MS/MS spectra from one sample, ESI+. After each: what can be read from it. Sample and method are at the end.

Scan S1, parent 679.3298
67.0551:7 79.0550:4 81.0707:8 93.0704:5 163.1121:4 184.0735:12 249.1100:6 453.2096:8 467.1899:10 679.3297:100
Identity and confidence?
By mass alone: 163.1121 C11H15O+, 93.0704 C7H9+. No confident formula. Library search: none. Energy setting: 27.5.

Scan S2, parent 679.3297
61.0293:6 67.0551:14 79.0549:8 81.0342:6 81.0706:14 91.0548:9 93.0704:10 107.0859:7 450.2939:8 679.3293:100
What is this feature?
By mass alone: 107.0859 C8H11+, 93.0704 C7H9+, 91.0548 C7H7+. Often a marker: 91.0548 (benzyl or tropylium); isomers are possible. No confident formula. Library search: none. Energy setting: 27.5.

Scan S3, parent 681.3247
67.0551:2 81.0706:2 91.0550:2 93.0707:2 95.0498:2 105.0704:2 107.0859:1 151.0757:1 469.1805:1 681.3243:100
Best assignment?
By mass alone: 151.0757 C9H11O2+, 107.0859 C8H11+, 105.0704 C8H9+, 95.0498 C6H7O+. No confident formula. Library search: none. Energy setting: 27.5.

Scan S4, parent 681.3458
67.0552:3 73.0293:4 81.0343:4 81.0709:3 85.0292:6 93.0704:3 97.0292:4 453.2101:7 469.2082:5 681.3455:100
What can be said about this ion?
Likely formula C33H54O13 ([M+Na]+, ion C33H54NaO13+). (p = 0.77). Energy setting: 27.5.
Assigned peaks: 67.0552: C5H7+; 73.0293: C3H5O2+; 81.0343: C5H5O+; 81.0709: C6H9+; 85.0292: C4H5O2+; 93.0704: C7H9+; 97.0292: C5H5O2+; 453.2101: C21H34NaO9+; 469.2082: C23H33O10+; 681.3455: precursor

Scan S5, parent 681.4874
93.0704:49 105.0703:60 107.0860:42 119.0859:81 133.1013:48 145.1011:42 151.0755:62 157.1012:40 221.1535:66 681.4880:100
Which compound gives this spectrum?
Ranked ion formulas (unconfirmed): C46H65O4+, score 0.82. If right, neutral C46H64O4, [M+H]+. Under C46H65O4+: assigned ions: 221.1535 C14H21O2+, 157.1012 C12H13+, 151.0755 C9H11O2+, 145.1011 C11H13+, 133.1013 C10H13+, 119.0859 C9H11+, 107.0860 C8H11+, 105.0703 C8H9+, 93.0704 C7H9+. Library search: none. Energy setting: 27.5.

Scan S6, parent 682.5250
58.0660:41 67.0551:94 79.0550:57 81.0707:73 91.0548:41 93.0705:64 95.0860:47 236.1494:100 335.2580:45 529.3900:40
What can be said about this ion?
By mass alone: 95.0860 C7H11+, 91.0548 C7H7+. Often a marker: 91.0548 (benzyl or tropylium); isomers are possible. No confident formula. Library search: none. Energy setting: 27.5.

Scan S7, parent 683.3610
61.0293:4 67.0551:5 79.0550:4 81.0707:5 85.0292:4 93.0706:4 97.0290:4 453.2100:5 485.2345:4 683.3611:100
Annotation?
By mass alone: 97.0290 C5H5O2+. No confident formula. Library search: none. Energy setting: 27.5.

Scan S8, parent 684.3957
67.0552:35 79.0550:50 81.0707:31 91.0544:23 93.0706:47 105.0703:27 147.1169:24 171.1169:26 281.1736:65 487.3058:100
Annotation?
Likely formula C35H54O12 ([M+NH4]+, ion C35H58NO12+). (p = 0.74). Energy setting: 27.5.
Assigned peaks: 67.0552: C5H7+; 79.0550: C6H7+; 81.0707: C6H9+; 91.0544: C7H7+; 93.0706: C7H9+; 105.0703: C8H9+; 147.1169: C11H15+; 171.1169: C13H15+; 487.3058: C29H43O6+

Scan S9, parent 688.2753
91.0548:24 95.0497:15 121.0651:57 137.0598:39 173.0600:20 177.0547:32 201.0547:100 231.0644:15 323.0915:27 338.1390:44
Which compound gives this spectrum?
Ranked ion formulas (unconfirmed): C38H42NO11+, score 0.57. If right, neutral C38H41NO11, [M+H]+. Under C38H42NO11+: assigned ions: 338.1390 C20H20NO4+, 323.0915 C19H15O5+, 201.0547 C12H9O3+, 177.0547 C10H9O3+, 173.0600 C11H9O2+, 137.0598 C8H9O2+, 121.0651 C8H9O+, 95.0497 C6H7O+, 91.0548 C7H7+. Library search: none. Energy setting: 27.5.

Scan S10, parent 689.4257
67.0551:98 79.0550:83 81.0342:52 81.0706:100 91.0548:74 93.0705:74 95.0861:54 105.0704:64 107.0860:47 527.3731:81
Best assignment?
Neutral losses: C6H10O5 to 527.3731. By mass alone: 107.0860 C8H11+, 105.0704 C8H9+, 95.0861 C7H11+, 93.0705 C7H9+, 91.0548 C7H7+. Often a marker: 91.0548 (benzyl or tropylium); isomers are possible. No confident formula. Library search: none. Energy setting: 27.5.

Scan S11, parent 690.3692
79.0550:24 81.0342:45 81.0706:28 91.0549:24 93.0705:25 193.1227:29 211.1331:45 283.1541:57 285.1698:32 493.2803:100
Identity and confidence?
A weak lead: MGDG 24:5;O4, C33H52O14, [M+NH4]+. (p = 0.52). Energy setting: 27.5.
Assigned peaks: 79.0550: C6H7+; 81.0342: C5H5O+; 81.0706: C6H9+; 91.0549: C7H7+; 93.0705: C7H9+; 193.1227: C12H17O2+; 211.1331: C12H19O3+; 283.1541: C15H23O5+; 285.1698: C15H25O5+; 493.2803: C27H41O8+

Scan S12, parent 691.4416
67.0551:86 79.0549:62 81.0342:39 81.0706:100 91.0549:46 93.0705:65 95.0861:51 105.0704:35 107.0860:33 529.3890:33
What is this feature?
Best ion formula, uncertain: C39H63O10+. (p = 0.56). Energy setting: 27.5.
Assigned peaks: 67.0551: C5H7+; 79.0549: C6H7+; 81.0342: C5H5O+; 81.0706: C6H9+; 91.0549: C7H7+; 93.0705: C7H9+; 95.0861: C7H11+; 105.0704: C8H9+; 107.0860: C8H11+; 529.3890: C33H53O5+

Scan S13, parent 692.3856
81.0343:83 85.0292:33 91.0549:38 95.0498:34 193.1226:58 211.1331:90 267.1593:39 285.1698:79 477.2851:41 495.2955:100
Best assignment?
A weak lead: MGDG 24:4;O4, C33H54O14, [M+NH4]+. (p = 0.56). Energy setting: 27.5.
Assigned peaks: 81.0343: C5H5O+; 85.0292: C4H5O2+; 91.0549: C7H7+; 95.0498: C6H7O+; 193.1226: C12H17O2+; 211.1331: C12H19O3+; 267.1593: C15H23O4+; 285.1698: C15H25O5+; 495.2955: C27H43O8+

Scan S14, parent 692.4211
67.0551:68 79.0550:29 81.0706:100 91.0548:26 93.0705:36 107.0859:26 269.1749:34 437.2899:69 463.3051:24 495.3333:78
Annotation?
Best ion formula, uncertain: C34H62NO13+. (p = 0.63). Energy setting: 27.5.
Assigned peaks: 67.0551: C5H7+; 79.0550: C6H7+; 81.0706: C6H9+; 91.0548: C7H7+; 93.0705: C7H9+; 107.0859: C8H11+; 269.1749: C15H25O4+; 437.2899: C25H41O6+; 495.3333: C28H47O7+

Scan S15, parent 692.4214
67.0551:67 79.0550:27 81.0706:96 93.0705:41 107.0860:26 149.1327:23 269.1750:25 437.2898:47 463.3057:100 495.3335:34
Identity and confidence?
Best ion formula, uncertain: C34H62NO13+. (p = 0.63). Energy setting: 27.5.
Assigned peaks: 67.0551: C5H7+; 79.0550: C6H7+; 81.0706: C6H9+; 93.0705: C7H9+; 107.0860: C8H11+; 149.1327: C11H17+; 269.1750: C15H25O4+; 437.2898: C25H41O6+; 495.3335: C28H47O7+

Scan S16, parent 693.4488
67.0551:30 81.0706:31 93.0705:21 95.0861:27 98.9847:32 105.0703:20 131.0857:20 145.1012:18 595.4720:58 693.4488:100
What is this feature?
Neutral losses: H3PO4 to 595.4720. By mass alone: 145.1012 C11H13+, 131.0857 C10H11+, 105.0703 C8H9+, 95.0861 C7H11+, 93.0705 C7H9+. No confident formula. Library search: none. Energy setting: 27.5.

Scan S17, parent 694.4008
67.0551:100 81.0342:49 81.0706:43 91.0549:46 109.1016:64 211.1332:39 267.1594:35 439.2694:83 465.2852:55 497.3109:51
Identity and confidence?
A weak lead: MGDG 24:3;O4, C33H56O14, [M+NH4]+. (p = 0.56). Energy setting: 27.5.
Assigned peaks: 67.0551: C5H7+; 81.0342: C5H5O+; 81.0706: C6H9+; 91.0549: C7H7+; 109.1016: C8H13+; 211.1332: C12H19O3+; 267.1594: C15H23O4+; 439.2694: C24H39O7+; 497.3109: C27H45O8+

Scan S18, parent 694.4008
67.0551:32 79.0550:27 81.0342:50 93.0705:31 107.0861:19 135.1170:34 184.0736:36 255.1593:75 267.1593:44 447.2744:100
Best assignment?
By mass alone: 135.1170 C10H15+, 107.0861 C8H11+, 93.0705 C7H9+. No confident formula. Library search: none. Energy setting: 27.5.

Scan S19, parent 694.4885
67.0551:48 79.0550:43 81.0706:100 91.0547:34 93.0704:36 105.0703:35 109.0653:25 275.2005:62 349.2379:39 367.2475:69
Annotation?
By mass alone: 109.0653 C7H9O+, 105.0703 C8H9+, 93.0704 C7H9+, 91.0547 C7H7+. Often a marker: 91.0547 (benzyl or tropylium); isomers are possible. No confident formula. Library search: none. Energy setting: 27.5.

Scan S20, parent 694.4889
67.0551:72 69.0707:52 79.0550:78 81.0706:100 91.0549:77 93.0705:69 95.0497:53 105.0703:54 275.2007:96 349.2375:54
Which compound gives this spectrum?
By mass alone: 105.0703 C8H9+, 95.0497 C6H7O+, 93.0705 C7H9+. No confident formula. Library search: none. Energy setting: 27.5.

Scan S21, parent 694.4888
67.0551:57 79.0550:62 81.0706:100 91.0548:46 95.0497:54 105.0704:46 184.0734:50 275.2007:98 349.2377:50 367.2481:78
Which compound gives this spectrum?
By mass alone: 105.0704 C8H9+, 95.0497 C6H7O+, 91.0548 C7H7+. Often a marker: 91.0548 (benzyl or tropylium); isomers are possible. No confident formula. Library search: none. Energy setting: 27.5.

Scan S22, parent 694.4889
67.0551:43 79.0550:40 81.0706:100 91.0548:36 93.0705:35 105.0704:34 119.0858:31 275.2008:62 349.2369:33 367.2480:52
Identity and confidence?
By mass alone: 119.0858 C9H11+, 105.0704 C8H9+, 93.0705 C7H9+, 91.0548 C7H7+. Often a marker: 91.0548 (benzyl or tropylium); isomers are possible. No confident formula. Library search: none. Energy setting: 27.5.

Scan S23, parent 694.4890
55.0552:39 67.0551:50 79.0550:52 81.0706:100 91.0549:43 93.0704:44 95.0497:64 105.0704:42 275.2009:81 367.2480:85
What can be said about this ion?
By mass alone: 105.0704 C8H9+, 95.0497 C6H7O+, 93.0704 C7H9+. No confident formula. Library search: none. Energy setting: 27.5.

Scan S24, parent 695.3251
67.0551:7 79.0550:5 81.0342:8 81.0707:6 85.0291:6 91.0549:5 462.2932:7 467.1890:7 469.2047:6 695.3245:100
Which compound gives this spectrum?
No confident formula. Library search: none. Energy setting: 27.5.

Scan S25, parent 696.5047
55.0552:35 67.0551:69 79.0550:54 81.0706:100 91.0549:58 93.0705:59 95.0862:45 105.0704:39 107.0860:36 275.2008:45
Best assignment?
By mass alone: 107.0860 C8H11+, 105.0704 C8H9+, 95.0862 C7H11+. No confident formula. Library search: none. Energy setting: 27.5.

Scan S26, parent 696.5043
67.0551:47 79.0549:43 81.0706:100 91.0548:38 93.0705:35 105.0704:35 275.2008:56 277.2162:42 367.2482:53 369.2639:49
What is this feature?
Best ion formula, uncertain: C39H70NO9+. (p = 0.57). Energy setting: 27.5.
Assigned peaks: 67.0551: C5H7+; 79.0549: C6H7+; 81.0706: C6H9+; 91.0548: C7H7+; 93.0705: C7H9+; 105.0704: C8H9+; 275.2008: C18H27O2+; 277.2162: C18H29O2+; 367.2482: C21H35O5+; 369.2639: C21H37O5+

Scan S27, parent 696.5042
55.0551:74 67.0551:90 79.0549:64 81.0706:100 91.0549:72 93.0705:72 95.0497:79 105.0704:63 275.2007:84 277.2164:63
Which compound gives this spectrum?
By mass alone: 105.0704 C8H9+, 95.0497 C6H7O+, 93.0705 C7H9+, 91.0549 C7H7+. Often a marker: 91.0549 (benzyl or tropylium); isomers are possible. No confident formula. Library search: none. Energy setting: 27.5.

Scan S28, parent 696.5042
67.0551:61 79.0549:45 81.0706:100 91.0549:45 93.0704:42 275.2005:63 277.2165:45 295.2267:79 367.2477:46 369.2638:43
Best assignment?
By mass alone: 93.0704 C7H9+. No confident formula. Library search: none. Energy setting: 27.5.

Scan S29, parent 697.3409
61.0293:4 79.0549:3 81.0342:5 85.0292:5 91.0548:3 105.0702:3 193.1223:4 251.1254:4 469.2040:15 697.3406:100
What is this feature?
A weak lead: MGDG 24:4;O4, C33H54O14, [M+Na]+. (p = 0.52). Energy setting: 27.5.
Assigned peaks: 61.0293: C2H5O2+; 79.0549: C6H7+; 81.0342: C5H5O+; 85.0292: C4H5O2+; 91.0548: C7H7+; 105.0702: C8H9+; 193.1223: C12H17O2+; 251.1254: C12H20NaO4+; 469.2040: C21H34NaO10+; 697.3406: precursor

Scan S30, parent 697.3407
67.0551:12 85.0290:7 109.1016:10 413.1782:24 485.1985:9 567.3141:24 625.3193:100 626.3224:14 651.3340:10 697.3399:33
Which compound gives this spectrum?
By mass alone: 109.1016 C8H13+, 85.0290 C4H5O2+. No confident formula. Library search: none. Energy setting: 27.5.

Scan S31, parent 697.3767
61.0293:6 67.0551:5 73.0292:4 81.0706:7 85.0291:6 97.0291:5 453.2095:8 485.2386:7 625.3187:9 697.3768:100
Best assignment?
Best ion formula, uncertain: C34H58NaO13+. (p = 0.56). Energy setting: 27.5.
Assigned peaks: 61.0293: C2H5O2+; 67.0551: C5H7+; 73.0292: C3H5O2+; 81.0706: C6H9+; 85.0291: C4H5O2+; 97.0291: C5H5O2+; 453.2095: C21H34NaO9+; 485.2386: C24H37O10+; 625.3187: C30H50NaO12+ (C4H8O lost); 697.3768: precursor

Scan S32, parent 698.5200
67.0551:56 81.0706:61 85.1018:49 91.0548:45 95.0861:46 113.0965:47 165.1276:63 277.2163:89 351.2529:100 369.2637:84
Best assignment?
Best ion formula, uncertain: C39H72NO9+. Energy setting: 27.5.
Assigned peaks: 67.0551: C5H7+; 81.0706: C6H9+; 85.1018: C6H13+; 91.0548: C7H7+; 95.0861: C7H11+; 113.0965: C7H13O+; 165.1276: C11H17O+; 277.2163: C18H29O2+; 351.2529: C21H35O4+; 369.2637: C21H37O5+

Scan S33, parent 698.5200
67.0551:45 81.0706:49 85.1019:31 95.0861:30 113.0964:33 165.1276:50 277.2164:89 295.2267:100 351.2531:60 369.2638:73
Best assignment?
Best ion formula, uncertain: C39H72NO9+. Energy setting: 27.5.
Assigned peaks: 67.0551: C5H7+; 81.0706: C6H9+; 85.1019: C6H13+; 95.0861: C7H11+; 113.0964: C7H13O+; 165.1276: C11H17O+; 277.2164: C18H29O2+; 295.2267: C18H31O3+; 351.2531: C21H35O4+; 369.2638: C21H37O5+

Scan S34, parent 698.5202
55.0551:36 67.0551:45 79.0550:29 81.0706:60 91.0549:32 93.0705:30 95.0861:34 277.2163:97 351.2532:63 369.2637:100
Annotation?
Best ion formula, uncertain: C39H72NO9+. Energy setting: 27.5.
Assigned peaks: 55.0551: C4H7+; 67.0551: C5H7+; 79.0550: C6H7+; 81.0706: C6H9+; 91.0549: C7H7+; 93.0705: C7H9+; 95.0861: C7H11+; 277.2163: C18H29O2+; 351.2532: C21H35O4+; 369.2637: C21H37O5+

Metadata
Species named by the depositors: Persicaria chinensis
Mass spectrometer: Q Exactive
Dataset: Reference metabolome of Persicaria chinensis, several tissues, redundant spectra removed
